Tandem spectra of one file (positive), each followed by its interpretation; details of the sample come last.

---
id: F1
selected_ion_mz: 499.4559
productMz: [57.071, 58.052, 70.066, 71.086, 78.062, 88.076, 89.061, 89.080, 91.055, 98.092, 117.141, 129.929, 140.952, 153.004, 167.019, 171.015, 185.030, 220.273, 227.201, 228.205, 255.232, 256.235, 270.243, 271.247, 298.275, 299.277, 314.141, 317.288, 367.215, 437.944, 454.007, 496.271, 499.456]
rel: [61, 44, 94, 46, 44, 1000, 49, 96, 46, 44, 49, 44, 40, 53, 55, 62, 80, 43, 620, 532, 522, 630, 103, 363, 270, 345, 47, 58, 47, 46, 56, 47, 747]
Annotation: Composition C30H60NO4+; not identified further. What was isolated is the M+1 isotope of that ion. Estimated probability 0.92. Retention 19.8 min.

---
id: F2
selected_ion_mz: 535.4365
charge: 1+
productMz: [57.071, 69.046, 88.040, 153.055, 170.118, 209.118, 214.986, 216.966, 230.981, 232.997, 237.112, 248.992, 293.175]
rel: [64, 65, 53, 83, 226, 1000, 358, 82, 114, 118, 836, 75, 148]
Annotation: Peaks explained: 237.112 C13H17O4+, 209.118 C12H17O3+. Best ion formula, uncertain: C33H59O5+. Estimated probability 0.59. Retention 19.7 min.

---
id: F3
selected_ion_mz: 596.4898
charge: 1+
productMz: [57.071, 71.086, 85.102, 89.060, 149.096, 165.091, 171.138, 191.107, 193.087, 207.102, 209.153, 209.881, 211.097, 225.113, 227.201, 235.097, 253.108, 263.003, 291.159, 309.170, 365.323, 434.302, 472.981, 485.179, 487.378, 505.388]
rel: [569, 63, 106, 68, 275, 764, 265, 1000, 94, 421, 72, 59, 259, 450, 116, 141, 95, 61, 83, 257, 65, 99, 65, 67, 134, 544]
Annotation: Assigned ions: 225.113 C12H17O4+, 191.107 C12H15O2+, 165.091 C10H13O2+, 57.071 C4H9+. Likely formula C35H62O6 ([M+NH4]+, ion C35H66NO6+). Estimated probability 0.76. Retention 19.8 min.
Chance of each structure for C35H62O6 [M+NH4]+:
0.27 CCCCCCCCCCCCCCCCCCOC(=O)CC1OC2OC3(C)CCC4C(C)CCC(C1C)C24OO3
0.06 CCCCCCCCCOc1c(O)c(OC(=O)O)c(CCCCC)c(CCCCC)c1OCCCCCCCCC
0.67 not listed

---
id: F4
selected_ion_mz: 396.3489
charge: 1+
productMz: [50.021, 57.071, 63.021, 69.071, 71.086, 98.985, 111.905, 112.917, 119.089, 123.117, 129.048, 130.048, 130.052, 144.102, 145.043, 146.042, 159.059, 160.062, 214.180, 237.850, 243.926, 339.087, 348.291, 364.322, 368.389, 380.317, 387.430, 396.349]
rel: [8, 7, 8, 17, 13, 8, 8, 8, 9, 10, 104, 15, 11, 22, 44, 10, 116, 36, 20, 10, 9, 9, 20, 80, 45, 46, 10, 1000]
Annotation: Neutral losses: CH4O to 364.322. By mass alone: 123.117 C9H15+, 71.086 C5H11+, 69.071 C5H9+. No confident formula. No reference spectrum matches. Retention 19.7 min.

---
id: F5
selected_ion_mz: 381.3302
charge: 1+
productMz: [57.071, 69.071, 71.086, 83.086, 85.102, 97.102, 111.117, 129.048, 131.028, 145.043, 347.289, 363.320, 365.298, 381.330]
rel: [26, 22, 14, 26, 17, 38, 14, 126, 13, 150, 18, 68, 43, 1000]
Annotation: Neutral losses: H2O to 363.320. By mass alone: 97.102 C7H13+, 83.086 C6H11+, 57.071 C4H9+. No confident formula. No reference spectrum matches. Retention 19.8 min.

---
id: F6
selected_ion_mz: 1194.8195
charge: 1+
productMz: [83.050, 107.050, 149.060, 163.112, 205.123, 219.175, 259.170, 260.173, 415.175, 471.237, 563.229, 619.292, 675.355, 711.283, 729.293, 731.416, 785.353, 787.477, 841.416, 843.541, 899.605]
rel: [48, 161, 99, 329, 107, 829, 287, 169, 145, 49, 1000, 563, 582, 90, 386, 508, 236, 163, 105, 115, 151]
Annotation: Main product ions: 731.416 C44H59O9+, 729.293 C41H45O12+, 675.355 C40H51O9+, 259.170 C17H23O2+, 219.175 C15H23O+, 163.112 C11H15O+. Best ion formula, uncertain: C73H112NO12+. Estimated probability 0.69. Retention 19.8 min.

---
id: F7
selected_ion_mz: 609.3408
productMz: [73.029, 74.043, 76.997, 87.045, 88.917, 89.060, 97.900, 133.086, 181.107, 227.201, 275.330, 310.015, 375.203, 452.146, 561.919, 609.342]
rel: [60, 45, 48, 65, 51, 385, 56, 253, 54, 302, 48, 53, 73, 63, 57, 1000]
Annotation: By mass alone: 133.086 C6H13O3+, 89.060 C4H9O2+, 87.045 C4H7O2+. Possible markers: 133.086 (polyethylene glycol unit), 89.060 (polyethylene glycol unit). No confident formula. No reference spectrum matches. Retention 19.8 min.

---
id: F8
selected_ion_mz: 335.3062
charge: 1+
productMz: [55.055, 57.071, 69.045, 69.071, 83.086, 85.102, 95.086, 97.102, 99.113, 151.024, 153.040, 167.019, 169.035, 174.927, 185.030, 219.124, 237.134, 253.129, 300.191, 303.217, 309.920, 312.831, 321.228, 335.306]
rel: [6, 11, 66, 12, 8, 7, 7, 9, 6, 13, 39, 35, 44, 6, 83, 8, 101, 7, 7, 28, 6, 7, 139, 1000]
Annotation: By mass alone: 69.071 C5H9+, 69.045 C3H5N2+, 57.071 C4H9+. No confident formula. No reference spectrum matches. Retention 19.7 min.

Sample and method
Acquired on: Q Exactive
Study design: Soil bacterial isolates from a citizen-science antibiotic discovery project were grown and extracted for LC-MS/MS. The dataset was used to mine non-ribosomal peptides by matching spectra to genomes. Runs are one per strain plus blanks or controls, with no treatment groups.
Sample: run type: blank
Data set: Tiny Earth JGI strains Batch 1
MassIVE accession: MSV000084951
